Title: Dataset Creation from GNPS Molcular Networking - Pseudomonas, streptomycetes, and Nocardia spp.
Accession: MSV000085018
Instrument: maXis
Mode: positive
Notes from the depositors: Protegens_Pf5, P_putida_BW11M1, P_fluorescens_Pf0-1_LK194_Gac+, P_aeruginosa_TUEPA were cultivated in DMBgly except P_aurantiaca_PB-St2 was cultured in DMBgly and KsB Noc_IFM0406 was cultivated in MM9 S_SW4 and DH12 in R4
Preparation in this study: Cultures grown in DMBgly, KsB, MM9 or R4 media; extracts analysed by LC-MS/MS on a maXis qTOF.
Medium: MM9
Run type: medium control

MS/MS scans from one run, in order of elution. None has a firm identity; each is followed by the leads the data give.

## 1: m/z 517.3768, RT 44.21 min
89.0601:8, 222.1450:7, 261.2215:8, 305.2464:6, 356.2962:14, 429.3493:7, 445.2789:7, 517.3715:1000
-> Best ion formula, uncertain: C26H54NaO8+. This ion alone may not settle the call.

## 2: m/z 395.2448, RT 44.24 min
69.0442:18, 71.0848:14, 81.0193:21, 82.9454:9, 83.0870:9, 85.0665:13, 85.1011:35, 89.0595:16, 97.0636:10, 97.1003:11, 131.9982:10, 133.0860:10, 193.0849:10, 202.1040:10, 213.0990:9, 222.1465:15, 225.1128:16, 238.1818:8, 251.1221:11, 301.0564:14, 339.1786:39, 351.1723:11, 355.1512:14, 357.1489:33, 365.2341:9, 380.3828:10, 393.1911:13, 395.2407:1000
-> Losses from the precursor: C4H8 to 339.1786. Small ions: 133.0860 C6H13O3+, 89.0595 C4H9O2+, 85.1011 C6H13+, 69.0442 C3H5N2+. Often a marker: 133.0860 (polyethylene glycol unit), 89.0595 (polyethylene glycol unit); isomers are possible.

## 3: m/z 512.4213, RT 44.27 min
69.0683:24, 71.0853:235 "C5H11+", 73.0646:31, 83.0857:34, 85.1013:157 "C6H13+", 87.0436:39, 89.0598:1000 "C4H9O2+", 90.0640:48, 92.0775:24, 97.1021:35, 99.1160:82 "C7H15+", 107.0687:21, 113.1334:21, 133.0863:496 "C6H13O3+", 177.1127:92 "C8H17O4+", 182.1551:24, 185.1184:26, 213.2220:26, 239.1497:21, 257.2494:29, 281.0984:27, 283.1743:26, 311.1320:21, 357.1474:34, 365.1942:23, 368.3549:23, 425.2164:25, 509.3484:32
-> Tentatively Dodecylheptaglycol, CCCCCCCCCCCCOCCOCCOCCOCCOCCOCCOCCO or a related isomer (C26H54O8, [M+NH4]+).
Structure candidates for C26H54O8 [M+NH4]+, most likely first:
  Dodecylheptaglycol, CCCCCCCCCCCCOCCOCCOCCOCCOCCOCCOCCO (0.66)
  other (0.34)

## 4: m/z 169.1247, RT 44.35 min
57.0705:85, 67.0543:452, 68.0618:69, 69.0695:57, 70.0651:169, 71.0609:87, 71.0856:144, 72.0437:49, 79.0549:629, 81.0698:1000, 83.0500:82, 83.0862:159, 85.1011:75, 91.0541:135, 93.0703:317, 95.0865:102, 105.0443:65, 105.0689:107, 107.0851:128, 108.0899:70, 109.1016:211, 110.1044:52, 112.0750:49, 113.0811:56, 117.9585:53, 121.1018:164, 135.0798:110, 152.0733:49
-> Losses from the precursor: C2H4O2 to 109.1016. Small ions: 121.1018 C9H13+, 109.1016 C8H13+, 93.0703 C7H9+, 83.0862 C6H11+, 79.0549 C6H7+, 57.0705 C4H9+.

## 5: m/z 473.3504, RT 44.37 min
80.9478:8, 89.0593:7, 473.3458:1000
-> Best ion formula, uncertain: C24H50NaO7+. This ion alone may not settle the call.

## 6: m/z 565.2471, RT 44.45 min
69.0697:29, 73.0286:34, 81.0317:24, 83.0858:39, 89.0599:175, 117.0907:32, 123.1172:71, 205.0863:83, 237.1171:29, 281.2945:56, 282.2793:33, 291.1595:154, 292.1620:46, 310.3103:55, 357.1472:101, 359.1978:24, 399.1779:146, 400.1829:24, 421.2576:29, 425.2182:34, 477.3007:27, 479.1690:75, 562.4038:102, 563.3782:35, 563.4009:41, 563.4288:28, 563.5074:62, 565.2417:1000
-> Small ions: 123.1172 C9H15+, 89.0599 C4H9O2+, 83.0858 C6H11+, 73.0286 C3H5O2+, 69.0697 C5H9+. Often a marker: 89.0599 (polyethylene glycol unit); isomers are possible.

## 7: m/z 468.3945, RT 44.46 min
57.0699:40, 71.0854:177 "C5H11+", 73.0650:65 "C4H9O+", 81.0699:26, 85.1011:284 "C6H13+", 87.0455:25, 89.0599:1000, 90.0635:57, 95.0849:34, 97.1011:42 "C7H13+", 99.1172:35, 111.1169:24, 113.1315:31, 133.0867:203, 134.0893:29, 177.1116:53, 186.1491:24, 195.1237:26, 210.1173:23, 232.0921:29, 283.1744:44 "C12H27O7+ (C12H27N lost)", 295.2253:26, 317.0818:23, 357.1482:24, 368.3509:21, 385.2933:39, 399.1765:57, 425.2133:61
-> Tentatively Hexaethylene glycol monododecyl ether, CCCCCCCCCCCCOCCOCCOCCOCCOCCOCCO or a related isomer (C24H50O7, [M+NH4]+). Likely class: Organooxygen compounds.
Structure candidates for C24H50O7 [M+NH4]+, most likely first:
  Hexaethylene glycol monododecyl ether, CCCCCCCCCCCCOCCOCCOCCOCCOCCOCCO (0.53)
  other (0.47)

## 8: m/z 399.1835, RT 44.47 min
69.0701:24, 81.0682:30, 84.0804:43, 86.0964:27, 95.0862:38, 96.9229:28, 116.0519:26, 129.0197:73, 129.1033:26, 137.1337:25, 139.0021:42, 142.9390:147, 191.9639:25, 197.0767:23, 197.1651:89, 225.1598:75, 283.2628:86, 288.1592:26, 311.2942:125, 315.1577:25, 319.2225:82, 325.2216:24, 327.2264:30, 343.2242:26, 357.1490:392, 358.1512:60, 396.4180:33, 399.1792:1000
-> Losses from the precursor: SO3 to 319.2225. Small ions: 95.0862 C7H11+, 86.0964 C5H12N+, 84.0804 C5H10N+, 69.0701 C5H9+.

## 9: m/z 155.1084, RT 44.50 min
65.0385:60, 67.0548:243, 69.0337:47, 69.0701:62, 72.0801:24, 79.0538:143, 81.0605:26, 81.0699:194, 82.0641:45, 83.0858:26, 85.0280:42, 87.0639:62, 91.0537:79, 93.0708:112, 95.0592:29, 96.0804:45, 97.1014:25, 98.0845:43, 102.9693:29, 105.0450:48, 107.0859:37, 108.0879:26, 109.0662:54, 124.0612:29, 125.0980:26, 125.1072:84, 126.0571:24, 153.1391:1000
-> C9H15O2+; most likely C9H14O2 as [M+H]+. No structure assigned. Some main peaks are unassigned, so the spectrum may be mixed.

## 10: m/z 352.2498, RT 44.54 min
81.0185:1000 "CH5O4+", 82.0224:22, 94.0265:256 "C3H5NNaO+", 95.0338:37, 108.0425:67 "C4H7NNaO+", 109.0497:19, 122.0580:28, 123.0651:20, 136.0732:47 "C6H11NNaO+", 150.0891:80 "C7H13NNaO+", 165.1119:42 "C7H17O4+ (C11H18NNa lost)", 192.0996:32, 194.1155:656 "C9H17NNaO2+ (C9H18O2 lost)", 195.1185:73, 210.1107:41 "C9H17NNaO3+ (C9H18O lost)"
-> C18H35NNaO4+; most likely C18H35NO4 as [M+Na]+. No structure assigned.
Structure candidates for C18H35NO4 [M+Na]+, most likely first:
  CCCCCCCCC1OOC(CCCCCCCC(N)=O)O1 (in silico) (0.19)
  other (0.81)

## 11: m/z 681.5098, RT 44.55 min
81.0185:321 "CH5O4+", 89.0599:11, 94.0263:46 "C3H5NNaO+", 103.0758:16, 108.0419:13, 122.0582:19, 136.0739:13, 150.0893:89 "C7H13NNaO+", 164.1052:30, 165.1127:418 "C7H17O4+", 166.1171:45, 192.1000:42 "C9H15NNaO2+", 193.1073:35, 194.1155:1000 "C9H17NNaO2+", 195.1188:102, 210.1103:158 "C9H17NNaO3+", 211.1139:14, 238.1053:26, 306.2411:90 "C17H33NNaO2+", 307.2451:18, 350.2679:21, 352.2463:52 "C18H35NNaO4+", 353.2500:12, 355.0722:11, 357.1476:43, 359.0285:16, 679.4396:11
-> C36H70N2NaO8+; most likely C18H35NO4 as [2M+Na]+. No structure assigned. This ion alone may not settle the call.

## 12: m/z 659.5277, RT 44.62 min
67.0542:227 "C5H7+", 69.0698:34, 79.0542:135 "C6H7+", 81.0697:126 "C6H9+", 83.0855:176 "C6H11+", 89.0598:43, 91.0544:40 "C7H7+", 93.0701:152 "C7H9+", 95.0858:59 "C7H11+", 97.1014:460 "C7H13+", 98.1048:39, 107.0857:214 "C8H11+", 109.1013:942 "C8H13+", 110.1048:76, 111.0808:90 "C7H11O+", 119.0856:68 "C9H11+", 125.0964:440 "C8H13O+", 126.0994:45, 135.0807:156 "C9H11O+", 137.0963:80 "C9H13O+", 142.1230:102, 153.0918:38, 155.1070:1000 "C9H15O2+", 156.1106:86, 171.1019:79 "C9H15O3+", 172.1336:283, 173.1175:286 "C9H17O3+", 189.1125:45 "C9H17O4+"
-> Best ion formula, uncertain: C39H72NaO6+.

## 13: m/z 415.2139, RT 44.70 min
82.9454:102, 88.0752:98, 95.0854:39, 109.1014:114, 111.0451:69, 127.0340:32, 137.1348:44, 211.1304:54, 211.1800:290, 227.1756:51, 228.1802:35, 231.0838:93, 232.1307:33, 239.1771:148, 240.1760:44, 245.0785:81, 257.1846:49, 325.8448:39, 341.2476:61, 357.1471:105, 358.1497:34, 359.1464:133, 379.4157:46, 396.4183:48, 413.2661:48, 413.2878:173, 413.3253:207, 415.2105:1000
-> Losses from the precursor: C6H8O6 to 239.1771. Small ions: 109.1014 C8H13+, 95.0854 C7H11+, 88.0752 C4H10NO+.

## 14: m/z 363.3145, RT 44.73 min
67.0548:129 "C5H7+", 69.0702:106 "C5H9+", 71.0853:251 "C5H11+", 81.0696:182 "C6H9+", 83.0854:95 "C6H11+", 85.1008:197 "C6H13+", 89.0599:1000, 90.0658:63, 90.9766:130, 95.0853:238 "C7H11+", 97.1015:62 "C7H13+", 100.0760:67, 109.1012:113 "C8H13+", 123.1169:95 "C9H15+", 133.0856:213, 195.1230:122 "C8H19O5+ (C12H24 lost)", 203.0522:154, 230.0422:132, 271.0826:63, 273.2593:136, 275.0773:233, 291.2685:194 "C20H35O+ (H8O4 lost)", 292.2730:76, 294.2783:78, 343.0289:119, 353.0233:68, 361.2273:69, 361.2728:244
-> Tentatively 3,6,9,12-Tetraoxatetracosan-1-ol, CCCCCCCCCCCCOCCOCCOCCOCCO or a related isomer (C20H42O5, [M+H]+).
Structure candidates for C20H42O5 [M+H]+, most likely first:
  3,6,9,12-Tetraoxatetracosan-1-ol, CCCCCCCCCCCCOCCOCCOCCOCCO (0.22)
  2-[2-[2-[2-(5-methylundecoxy)ethoxy]ethoxy]ethoxy]ethanol, CCCCCCC(C)CCCCOCCOCCOCCOCCO (0.10)
  2-[2-[2-[2-(6-methylundecoxy)ethoxy]ethoxy]ethoxy]ethanol, CCCCCC(C)CCCCCOCCOCCOCCOCCO (0.03)
  other (0.65)

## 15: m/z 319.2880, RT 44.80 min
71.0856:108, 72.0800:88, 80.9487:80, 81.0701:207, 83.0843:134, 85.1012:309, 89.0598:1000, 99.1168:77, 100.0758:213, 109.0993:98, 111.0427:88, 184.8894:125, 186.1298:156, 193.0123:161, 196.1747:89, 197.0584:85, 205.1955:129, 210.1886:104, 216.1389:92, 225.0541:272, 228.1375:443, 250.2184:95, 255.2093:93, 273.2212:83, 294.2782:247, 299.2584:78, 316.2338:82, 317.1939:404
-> Tentatively Triethylene Glycol Monododecyl Ether, CCCCCCCCCCCCOCCOCCOCCO or a related isomer (C18H38O4, [M+H]+).

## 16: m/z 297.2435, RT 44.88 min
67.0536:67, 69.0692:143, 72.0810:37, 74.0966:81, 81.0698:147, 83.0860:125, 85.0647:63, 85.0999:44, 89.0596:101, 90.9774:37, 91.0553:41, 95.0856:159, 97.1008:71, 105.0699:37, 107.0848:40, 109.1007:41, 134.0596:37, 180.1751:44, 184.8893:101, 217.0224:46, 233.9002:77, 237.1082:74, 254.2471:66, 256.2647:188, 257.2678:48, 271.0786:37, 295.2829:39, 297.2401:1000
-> Small ions: 109.1007 C8H13+, 97.1008 C7H13+, 95.0856 C7H11+, 89.0596 C4H9O2+, 85.0647 C5H9O+, 83.0860 C6H11+, 81.0698 C6H9+, 74.0966 C4H12N+, 72.0810 C4H10N+. Often a marker: 89.0596 (polyethylene glycol unit); isomers are possible.

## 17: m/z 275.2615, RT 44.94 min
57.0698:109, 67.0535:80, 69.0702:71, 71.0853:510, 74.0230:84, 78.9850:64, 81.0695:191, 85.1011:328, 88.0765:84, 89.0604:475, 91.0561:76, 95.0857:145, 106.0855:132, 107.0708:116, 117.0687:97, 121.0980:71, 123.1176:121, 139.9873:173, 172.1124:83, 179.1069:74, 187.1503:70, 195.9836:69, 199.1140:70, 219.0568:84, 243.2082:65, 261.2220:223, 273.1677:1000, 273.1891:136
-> Small ions: 71.0853 C5H11+, 69.0702 C5H9+, 57.0698 C4H9+.

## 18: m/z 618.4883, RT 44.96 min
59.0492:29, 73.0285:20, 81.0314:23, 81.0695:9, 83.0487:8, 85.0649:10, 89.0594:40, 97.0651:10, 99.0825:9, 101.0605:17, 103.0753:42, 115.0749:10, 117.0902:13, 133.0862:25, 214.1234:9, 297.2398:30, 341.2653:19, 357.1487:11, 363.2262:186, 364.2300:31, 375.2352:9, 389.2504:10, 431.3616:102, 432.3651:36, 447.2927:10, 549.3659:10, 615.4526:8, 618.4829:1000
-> Small ions: 133.0862 C6H13O3+, 103.0753 C5H11O2+, 97.0651 C6H9O+, 89.0594 C4H9O2+, 85.0649 C5H9O+, 73.0285 C3H5O2+, 59.0492 C3H7O+. Often a marker: 89.0594 (polyethylene glycol unit); isomers are possible.

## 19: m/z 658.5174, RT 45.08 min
59.0488:141 "C3H7O+", 73.0285:147 "C3H5O2+", 81.0312:63, 87.0437:116 "C4H7O2+", 87.0808:56 "C5H11O+", 89.0597:1000 "C4H9O2+", 90.0622:57, 101.0599:103 "C5H9O2+", 103.0751:179 "C5H11O2+", 115.0762:65 "C6H11O2+", 117.0906:171 "C6H13O2+", 131.0703:54 "C6H11O3+", 133.0863:707 "C6H13O3+", 177.1124:232 "C8H17O4+", 219.1586:67 "C11H23O4+", 221.1389:62 "C10H21O5+", 265.1641:48 "C12H25O6+", 309.1902:45 "C14H29O7+", 433.2791:57, 447.2946:54, 459.2826:148, 460.2855:62, 477.2997:44, 491.3200:76, 549.3611:59, 563.3810:48, 593.3868:46, 651.4263:46
-> C33H72NO11+; most likely C33H68O11 as [M+NH4]+. No structure assigned.
Structure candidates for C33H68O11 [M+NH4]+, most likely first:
  C13-Alcohol-10-ethoxylate, CCCCCCCCCCCCCOCCOCCOCCOCCOCCOCCOCCOCCOCCOCCO (0.21)
  other (0.79)
